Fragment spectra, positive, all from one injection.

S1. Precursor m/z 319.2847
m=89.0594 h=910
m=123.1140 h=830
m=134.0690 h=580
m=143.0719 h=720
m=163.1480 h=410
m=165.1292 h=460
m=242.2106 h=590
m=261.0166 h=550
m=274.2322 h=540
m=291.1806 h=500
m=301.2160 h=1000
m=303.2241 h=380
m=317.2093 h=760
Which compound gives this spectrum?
Ion formula probably C18H39O4+. A better scan would help confirm this. Much of the strong signal is not assigned to this ion. tR 6.0 min.

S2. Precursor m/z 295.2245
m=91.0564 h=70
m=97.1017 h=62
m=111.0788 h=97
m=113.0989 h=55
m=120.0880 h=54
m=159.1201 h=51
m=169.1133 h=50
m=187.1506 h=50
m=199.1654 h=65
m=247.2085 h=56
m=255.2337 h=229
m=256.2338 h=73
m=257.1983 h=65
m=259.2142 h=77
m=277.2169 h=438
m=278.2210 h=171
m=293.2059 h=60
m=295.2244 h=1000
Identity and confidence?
Ion formula probably C18H31O3+. tR 6.0 min.

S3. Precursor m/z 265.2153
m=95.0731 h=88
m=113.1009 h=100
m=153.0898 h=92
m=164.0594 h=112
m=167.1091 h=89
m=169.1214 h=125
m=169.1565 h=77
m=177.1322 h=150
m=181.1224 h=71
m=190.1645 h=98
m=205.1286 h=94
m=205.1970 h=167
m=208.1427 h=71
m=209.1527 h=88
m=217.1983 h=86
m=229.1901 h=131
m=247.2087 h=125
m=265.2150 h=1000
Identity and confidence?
Ion formula probably C17H29O2+. tR 6.0 min.

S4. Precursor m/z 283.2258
m=99.0820 h=143
m=107.0851 h=74 C8H11+
m=109.1066 h=80
m=111.1157 h=104 C8H15+
m=121.0958 h=78
m=127.1151 h=120
m=161.1284 h=116
m=167.1449 h=128
m=191.1839 h=77
m=219.1098 h=74
m=219.2068 h=116
m=221.1819 h=80
m=264.2394 h=87
m=265.1707 h=77
m=265.2141 h=1000 C17H29O2+ (H2O lost)
m=266.2182 h=251
m=267.2235 h=82
m=283.2226 h=324
Best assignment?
Ion formula probably C17H31O3+. tR 6.0 min.

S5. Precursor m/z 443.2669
m=89.0611 h=94
m=113.1325 h=54 C8H17+
m=124.9850 h=67
m=133.0836 h=133
m=151.1117 h=59 C10H15O+
m=159.0768 h=75
m=177.1088 h=74
m=195.1195 h=284 C12H19S+
m=257.1760 h=68
m=257.2471 h=56 C16H33O2+
m=295.2037 h=62
m=301.2114 h=113
m=363.3100 h=1000 C20H43O5+ (SO3 lost)
m=364.3130 h=412
m=365.3119 h=62
m=381.2514 h=58
m=425.2529 h=55 C20H41O7S+ (H2O lost)
m=440.3791 h=60
What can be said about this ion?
Tentatively CCCCCCCCCCCCOCCOCCOCCOCCOS(=O)(=O)O or a related isomer (C20H42O8S, [M+H]+). A better scan would help confirm this. tR 6.0 min.
Chance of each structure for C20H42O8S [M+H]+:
CCCCCCCCCCCCOCCOCCOCCOCCOS(=O)(=O)O: 64%
not listed: 36%

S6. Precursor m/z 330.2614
m=99.0814 h=239 C6H11O+
m=120.0647 h=290 C4H10NO3+
m=127.1081 h=185
m=143.0886 h=222
m=147.1092 h=175
m=149.0589 h=710 C9H9O2+
m=196.1771 h=145
m=207.2113 h=236 C15H27+
m=211.2002 h=162
m=251.1987 h=162 C16H27O2+ (C2H9NO2 lost)
m=252.9997 h=199
m=255.2319 h=151 C16H31O2+ (C2H5NO2 lost)
m=271.2242 h=1000 C16H31O3+ (C2H5NO lost)
m=272.2289 h=185
m=272.2628 h=310
m=311.2124 h=229
m=328.2648 h=145
m=330.2613 h=128 precursor
Identity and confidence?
The ion is C18H36NO4+. A better scan would help confirm this. tR 6.1 min.

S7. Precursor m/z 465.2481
m=385.2911 h=1000 C20H42NaO5+ (SO3 lost)
m=386.2959 h=296
m=465.2445 h=109 precursor
Best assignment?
Tentatively CCCCCCCCCCCCOCCOCCOCCOCCOS(=O)(=O)O or a related isomer (C20H42O8S, [M+Na]+). A better scan would help confirm this. tR 6.1 min.
Chance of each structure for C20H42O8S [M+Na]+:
CCCCCCCCCCCCOCCOCCOCCOCCOS(=O)(=O)O: 60%
not listed: 40%

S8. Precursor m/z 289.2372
m=81.0709 h=269 C6H9+
m=83.0838 h=86
m=95.0838 h=269
m=97.1010 h=184 C7H13+
m=109.1019 h=270 C8H13+
m=111.0788 h=79
m=123.1146 h=133
m=171.1348 h=71
m=179.1766 h=270
m=181.1539 h=79
m=197.1872 h=547
m=198.1919 h=135
m=213.1203 h=72
m=215.1974 h=168
m=235.2133 h=87
m=255.2318 h=237
m=271.2253 h=1000 C16H31O3+ (H2O lost)
m=272.2321 h=131
Identity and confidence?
Probably MG 13:0, C16H32O4, as [M+H]+. A better scan would help confirm this. tR 6.1 min.

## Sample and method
Source: Homo sapiens
Acquired on: maXis
Preparation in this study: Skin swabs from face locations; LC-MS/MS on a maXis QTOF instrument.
Material: facial skin swab
Time: day 1, 8 hours after first use
Treatment: Colgate facial cleanser
Dataset: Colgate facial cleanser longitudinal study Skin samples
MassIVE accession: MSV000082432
